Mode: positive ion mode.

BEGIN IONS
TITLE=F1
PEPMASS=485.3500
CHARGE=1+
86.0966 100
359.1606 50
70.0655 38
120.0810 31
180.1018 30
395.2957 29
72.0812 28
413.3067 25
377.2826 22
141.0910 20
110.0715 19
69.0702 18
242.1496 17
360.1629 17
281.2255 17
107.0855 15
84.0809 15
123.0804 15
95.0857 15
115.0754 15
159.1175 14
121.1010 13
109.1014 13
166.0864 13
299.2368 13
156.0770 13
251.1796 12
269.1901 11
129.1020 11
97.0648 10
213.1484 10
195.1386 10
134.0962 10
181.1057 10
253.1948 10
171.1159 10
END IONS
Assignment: By mass alone: 159.1175 C12H15+, 134.0962 C9H12N+, 121.1010 C9H13+, 120.0810 C8H10N+, 109.1014 C8H13+, 107.0855 C8H11+, 95.0857 C7H11+, 86.0966 C5H12N+, 84.0809 C5H10N+, 72.0812 C4H10N+, 70.0655 C4H8N+, 69.0702 C5H9+. Retention time: 169 s.

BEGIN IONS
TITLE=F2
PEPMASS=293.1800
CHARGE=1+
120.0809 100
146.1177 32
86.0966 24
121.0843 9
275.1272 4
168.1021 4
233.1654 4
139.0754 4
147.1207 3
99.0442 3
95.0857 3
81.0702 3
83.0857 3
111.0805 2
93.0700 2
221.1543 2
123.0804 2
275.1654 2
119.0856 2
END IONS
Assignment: By mass alone: 120.0809 C8H10N+, 86.0966 C5H12N+. Retention time: 169 s.

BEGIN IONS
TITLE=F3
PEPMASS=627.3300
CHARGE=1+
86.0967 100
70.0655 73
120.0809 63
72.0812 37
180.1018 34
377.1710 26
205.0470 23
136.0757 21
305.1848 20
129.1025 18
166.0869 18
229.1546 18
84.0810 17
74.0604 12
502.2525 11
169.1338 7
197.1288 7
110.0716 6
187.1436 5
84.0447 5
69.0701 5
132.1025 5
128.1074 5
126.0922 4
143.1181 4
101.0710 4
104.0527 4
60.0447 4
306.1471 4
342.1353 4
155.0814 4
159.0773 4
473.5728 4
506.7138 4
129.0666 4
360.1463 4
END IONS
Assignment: By mass alone: 129.1025 C6H13N2O+, 120.0809 C8H10N+, 86.0967 C5H12N+, 84.0810 C5H10N+, 74.0604 C3H8NO+, 72.0812 C4H10N+, 70.0655 C4H8N+. Retention time: 169 s.

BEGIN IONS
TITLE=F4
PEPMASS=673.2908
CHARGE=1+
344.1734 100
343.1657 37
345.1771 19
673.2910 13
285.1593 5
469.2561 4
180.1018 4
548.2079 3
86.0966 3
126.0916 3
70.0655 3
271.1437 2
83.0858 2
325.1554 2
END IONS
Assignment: Ranked ion formulas (unconfirmed): C41H41N2O7+, score 0.08. Retention time: 171 s.

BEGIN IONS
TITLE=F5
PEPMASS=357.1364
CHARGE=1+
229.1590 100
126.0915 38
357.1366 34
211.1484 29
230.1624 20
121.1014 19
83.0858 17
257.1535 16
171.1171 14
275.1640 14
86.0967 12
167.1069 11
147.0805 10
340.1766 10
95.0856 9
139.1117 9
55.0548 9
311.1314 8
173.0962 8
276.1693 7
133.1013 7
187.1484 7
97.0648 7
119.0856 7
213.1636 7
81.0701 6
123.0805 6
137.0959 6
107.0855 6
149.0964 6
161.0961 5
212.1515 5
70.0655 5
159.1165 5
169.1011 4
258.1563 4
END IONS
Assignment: Ranked ion formulas (unconfirmed): C20H22ClN2O2+, score 0.62. Top candidate: [M+H]+ of C20H21ClN2O2. Assuming C20H22ClN2O2+: assigned ions: 311.1314 C19H20ClN2+, 257.1535 C17H21O2+, 229.1590 C16H21O+, 213.1636 C16H21+, 211.1484 C16H19+, 187.1484 C14H19+, 173.0962 C12H13O+, 171.1171 C13H15+, 169.1011 C13H13+, 167.1069 C10H15O2+, 161.0961 C11H13O+, 159.1165 C12H15+, 149.0964 C10H13O+, 147.0805 C10H11O+, 139.1117 C9H15O+, 137.0959 C9H13O+, 133.1013 C10H13+, 126.0915 C7H12NO+, 123.0805 C8H11O+, 121.1014 C9H13+, 119.0856 C9H11+, 107.0855 C8H11+, 97.0648 C6H9O+, 95.0856 C7H11+, 86.0967 C5H12N+, 83.0858 C6H11+, 81.0701 C6H9+, 70.0655 C4H8N+, 55.0548 C4H7+. Retention time: 171 s.

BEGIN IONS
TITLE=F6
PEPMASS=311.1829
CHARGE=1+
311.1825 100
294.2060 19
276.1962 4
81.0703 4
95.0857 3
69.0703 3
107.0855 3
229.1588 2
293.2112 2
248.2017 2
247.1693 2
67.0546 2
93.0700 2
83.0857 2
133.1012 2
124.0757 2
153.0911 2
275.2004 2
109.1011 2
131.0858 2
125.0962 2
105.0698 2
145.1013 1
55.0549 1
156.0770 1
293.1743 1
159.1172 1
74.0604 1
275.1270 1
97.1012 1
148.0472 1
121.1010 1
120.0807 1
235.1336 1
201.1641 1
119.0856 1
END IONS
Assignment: By mass alone: 159.1172 C12H15+, 145.1013 C11H13+, 133.1012 C10H13+, 131.0858 C10H11+, 121.1010 C9H13+, 120.0807 C8H10N+, 119.0856 C9H11+, 109.1011 C8H13+, 107.0855 C8H11+, 105.0698 C8H9+, 97.1012 C7H13+, 95.0857 C7H11+, 93.0700 C7H9+, 83.0857 C6H11+, 81.0703 C6H9+, 74.0604 C3H8NO+, 69.0703 C5H9+, 67.0546 C5H7+, 55.0549 C4H7+. Retention time: 171 s.

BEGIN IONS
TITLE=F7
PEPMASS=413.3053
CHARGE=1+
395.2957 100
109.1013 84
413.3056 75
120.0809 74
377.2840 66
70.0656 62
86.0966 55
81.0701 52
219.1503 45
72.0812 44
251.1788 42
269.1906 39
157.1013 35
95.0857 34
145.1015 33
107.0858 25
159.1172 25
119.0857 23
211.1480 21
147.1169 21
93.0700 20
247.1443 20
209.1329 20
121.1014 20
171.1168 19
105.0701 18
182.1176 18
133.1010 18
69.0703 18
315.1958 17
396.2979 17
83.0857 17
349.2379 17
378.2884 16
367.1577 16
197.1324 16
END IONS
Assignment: Mass differences fit H2O to 395.2957, 2 H2O to 377.2840. By mass alone: 171.1168 C13H15+, 159.1172 C12H15+, 157.1013 C12H13+, 147.1169 C11H15+, 145.1015 C11H13+, 133.1010 C10H13+, 121.1014 C9H13+, 120.0809 C8H10N+, 119.0857 C9H11+, 109.1013 C8H13+, 107.0858 C8H11+, 105.0701 C8H9+, 95.0857 C7H11+, 93.0700 C7H9+, 86.0966 C5H12N+, 83.0857 C6H11+, 81.0701 C6H9+, 72.0812 C4H10N+, 70.0656 C4H8N+, 69.0703 C5H9+. Retention time: 171 s.

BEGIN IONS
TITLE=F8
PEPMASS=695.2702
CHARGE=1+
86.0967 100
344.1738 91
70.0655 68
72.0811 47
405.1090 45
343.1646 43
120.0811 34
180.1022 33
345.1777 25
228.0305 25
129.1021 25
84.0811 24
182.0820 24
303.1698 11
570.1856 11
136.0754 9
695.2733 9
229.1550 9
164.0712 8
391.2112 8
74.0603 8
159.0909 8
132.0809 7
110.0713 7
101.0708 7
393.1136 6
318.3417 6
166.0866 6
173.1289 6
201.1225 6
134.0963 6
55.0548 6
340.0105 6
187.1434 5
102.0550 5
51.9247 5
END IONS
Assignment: By mass alone: 134.0963 C9H12N+, 132.0809 C9H10N+, 120.0811 C8H10N+, 110.0713 C5H8N3+, 102.0550 C4H8NO2+, 101.0708 C4H9N2O+, 86.0967 C5H12N+, 84.0811 C5H10N+, 74.0603 C3H8NO+, 72.0811 C4H10N+, 70.0655 C4H8N+, 55.0548 C4H7+. Retention time: 171 s.

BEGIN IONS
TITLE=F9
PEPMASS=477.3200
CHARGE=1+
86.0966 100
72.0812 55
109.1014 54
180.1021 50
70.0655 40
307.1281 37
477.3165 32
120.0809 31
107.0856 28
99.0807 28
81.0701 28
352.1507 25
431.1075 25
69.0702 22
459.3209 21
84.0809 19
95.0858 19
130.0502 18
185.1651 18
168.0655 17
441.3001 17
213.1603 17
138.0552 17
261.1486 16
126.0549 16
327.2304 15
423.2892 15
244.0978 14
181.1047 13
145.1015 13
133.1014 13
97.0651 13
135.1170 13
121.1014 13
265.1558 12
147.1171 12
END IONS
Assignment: Mass differences fit 2 H2O to 441.3001, 3 H2O to 423.2892. By mass alone: 147.1171 C11H15+, 145.1015 C11H13+, 138.0552 C7H8NO2+, 135.1170 C10H15+, 133.1014 C10H13+, 130.0502 C5H8NO3+, 121.1014 C9H13+, 120.0809 C8H10N+, 109.1014 C8H13+, 107.0856 C8H11+, 99.0807 C6H11O+, 97.0651 C6H9O+, 95.0858 C7H11+, 86.0966 C5H12N+, 84.0809 C5H10N+, 81.0701 C6H9+, 72.0812 C4H10N+, 70.0655 C4H8N+, 69.0702 C5H9+. Retention time: 172 s.

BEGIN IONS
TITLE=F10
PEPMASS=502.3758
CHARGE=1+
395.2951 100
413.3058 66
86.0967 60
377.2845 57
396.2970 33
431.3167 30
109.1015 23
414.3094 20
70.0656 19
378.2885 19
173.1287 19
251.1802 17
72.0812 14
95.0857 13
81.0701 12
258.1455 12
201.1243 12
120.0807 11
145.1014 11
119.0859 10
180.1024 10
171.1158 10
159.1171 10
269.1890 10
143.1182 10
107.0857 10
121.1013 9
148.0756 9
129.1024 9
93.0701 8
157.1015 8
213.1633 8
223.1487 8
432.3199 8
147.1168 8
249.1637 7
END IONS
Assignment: Composition C27H52NO7+; not identified further. Estimated probability 0.98. Retention time: 172 s.
Peak assignments: 431.3167 = C27H43O4+ (H9NO3 lost); 413.3058 = C27H41O3+ (H11NO4 lost); 269.1890 = C19H25O+; 251.1802 = C19H23+; 249.1637 = C19H21+; 223.1487 = C17H19+; 213.1633 = C16H21+; 180.1024 = C10H14NO2+; 159.1171 = C12H15+; 157.1015 = C12H13+; 147.1168 = C11H15+; 145.1014 = C11H13+; 121.1013 = C9H13+; 119.0859 = C9H11+; 109.1015 = C8H13+; 107.0857 = C8H11+; 95.0857 = C7H11+; 93.0701 = C7H9+; 81.0701 = C6H9+

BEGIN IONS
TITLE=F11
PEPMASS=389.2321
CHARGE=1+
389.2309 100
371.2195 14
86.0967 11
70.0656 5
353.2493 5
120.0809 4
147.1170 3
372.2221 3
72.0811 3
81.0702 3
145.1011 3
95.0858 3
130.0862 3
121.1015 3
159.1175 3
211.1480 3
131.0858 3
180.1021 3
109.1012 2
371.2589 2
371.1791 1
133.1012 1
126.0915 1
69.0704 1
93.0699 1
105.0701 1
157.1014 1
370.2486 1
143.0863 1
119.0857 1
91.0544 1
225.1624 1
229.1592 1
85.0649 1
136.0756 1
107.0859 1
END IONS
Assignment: By mass alone: 159.1175 C12H15+, 157.1014 C12H13+, 147.1170 C11H15+, 145.1011 C11H13+, 143.0863 C11H11+, 133.1012 C10H13+, 131.0858 C10H11+, 121.1015 C9H13+, 120.0809 C8H10N+, 119.0857 C9H11+, 109.1012 C8H13+, 107.0859 C8H11+, 105.0701 C8H9+, 95.0858 C7H11+, 93.0699 C7H9+, 91.0544 C7H7+, 86.0967 C5H12N+, 85.0649 C5H9O+, 81.0702 C6H9+, 72.0811 C4H10N+, 70.0656 C4H8N+, 69.0704 C5H9+. Retention time: 172 s.

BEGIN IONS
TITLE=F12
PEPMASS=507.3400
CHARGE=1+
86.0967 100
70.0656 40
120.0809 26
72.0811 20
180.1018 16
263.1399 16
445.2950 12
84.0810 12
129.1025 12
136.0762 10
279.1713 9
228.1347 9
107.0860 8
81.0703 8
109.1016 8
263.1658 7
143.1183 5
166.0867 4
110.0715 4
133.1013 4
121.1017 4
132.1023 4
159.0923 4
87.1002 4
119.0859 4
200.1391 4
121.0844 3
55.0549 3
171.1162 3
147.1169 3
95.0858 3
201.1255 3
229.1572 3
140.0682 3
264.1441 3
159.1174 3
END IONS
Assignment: By mass alone: 136.0762 C8H10NO+, 129.1025 C6H13N2O+, 120.0809 C8H10N+, 109.1016 C8H13+, 107.0860 C8H11+, 86.0967 C5H12N+, 84.0810 C5H10N+, 81.0703 C6H9+, 72.0811 C4H10N+, 70.0656 C4H8N+. Retention time: 172 s.

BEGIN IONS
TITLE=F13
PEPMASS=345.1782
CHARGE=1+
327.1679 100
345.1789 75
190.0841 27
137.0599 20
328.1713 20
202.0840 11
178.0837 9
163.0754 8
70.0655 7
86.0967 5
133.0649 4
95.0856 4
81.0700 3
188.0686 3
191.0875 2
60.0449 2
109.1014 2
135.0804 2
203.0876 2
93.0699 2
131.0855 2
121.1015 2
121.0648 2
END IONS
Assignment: Ranked ion formulas (unconfirmed): C17H26N2NaO4+, score 0.10. Mass differences fit H2O to 327.1679. By mass alone: 70.0655 C4H8N+. Retention time: 173 s.

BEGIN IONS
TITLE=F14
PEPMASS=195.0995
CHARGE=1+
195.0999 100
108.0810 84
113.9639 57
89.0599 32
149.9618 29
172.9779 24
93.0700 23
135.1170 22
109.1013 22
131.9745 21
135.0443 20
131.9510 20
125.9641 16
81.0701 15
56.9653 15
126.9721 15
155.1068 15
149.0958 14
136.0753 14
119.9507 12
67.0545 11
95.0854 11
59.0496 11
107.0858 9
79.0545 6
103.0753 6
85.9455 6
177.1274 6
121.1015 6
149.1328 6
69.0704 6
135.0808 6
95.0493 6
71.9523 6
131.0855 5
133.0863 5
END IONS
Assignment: Best ion formula, uncertain: C9H16NaO3+. The call may need more than this one scan. Some main peaks are unassigned, so the spectrum may be mixed. Retention time: 173 s.

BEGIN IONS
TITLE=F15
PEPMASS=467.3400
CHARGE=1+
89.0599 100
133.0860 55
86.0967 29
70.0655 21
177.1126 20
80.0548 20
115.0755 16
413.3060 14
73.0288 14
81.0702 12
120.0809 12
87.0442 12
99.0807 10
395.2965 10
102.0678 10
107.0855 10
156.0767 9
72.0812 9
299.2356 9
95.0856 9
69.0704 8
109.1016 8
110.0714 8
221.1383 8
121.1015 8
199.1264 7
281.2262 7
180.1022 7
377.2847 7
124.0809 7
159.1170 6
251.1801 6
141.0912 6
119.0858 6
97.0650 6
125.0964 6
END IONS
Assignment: By mass alone: 159.1170 C12H15+, 156.0767 C6H10N3O2+, 141.0912 C8H13O2+, 125.0964 C8H13O+, 121.1015 C9H13+, 120.0809 C8H10N+, 119.0858 C9H11+, 115.0755 C6H11O2+, 110.0714 C5H8N3+, 109.1016 C8H13+, 107.0855 C8H11+, 99.0807 C6H11O+, 97.0650 C6H9O+, 95.0856 C7H11+, 89.0599 C4H9O2+, 87.0442 C4H7O2+, 86.0967 C5H12N+, 81.0702 C6H9+, 73.0288 C3H5O2+, 72.0812 C4H10N+, 70.0655 C4H8N+, 69.0704 C5H9+. Retention time: 173 s.

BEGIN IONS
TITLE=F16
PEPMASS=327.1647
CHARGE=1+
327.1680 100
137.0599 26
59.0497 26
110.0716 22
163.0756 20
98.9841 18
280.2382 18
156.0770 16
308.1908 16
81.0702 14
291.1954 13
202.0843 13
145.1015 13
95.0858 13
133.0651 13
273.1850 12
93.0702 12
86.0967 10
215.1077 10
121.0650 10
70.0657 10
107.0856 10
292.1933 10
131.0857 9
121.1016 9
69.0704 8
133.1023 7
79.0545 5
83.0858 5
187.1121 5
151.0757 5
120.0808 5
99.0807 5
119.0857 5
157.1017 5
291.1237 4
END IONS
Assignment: By mass alone: 157.1017 C12H13+, 145.1015 C11H13+, 121.1016 C9H13+, 121.0650 C8H9O+, 120.0808 C8H10N+, 119.0857 C9H11+, 107.0856 C8H11+, 99.0807 C6H11O+, 95.0858 C7H11+, 93.0702 C7H9+, 86.0967 C5H12N+, 83.0858 C6H11+, 81.0702 C6H9+, 79.0545 C6H7+, 70.0657 C4H8N+, 69.0704 C5H9+, 59.0497 C3H7O+. Retention time: 174 s.

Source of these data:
Source: Rattus norvegicus
Mass spectrometer: Q Exactive
Preparation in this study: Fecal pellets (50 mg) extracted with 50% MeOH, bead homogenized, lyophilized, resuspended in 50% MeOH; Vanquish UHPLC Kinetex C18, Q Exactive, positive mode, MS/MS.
Material: feces
Data set: ONR RatStudy
MassIVE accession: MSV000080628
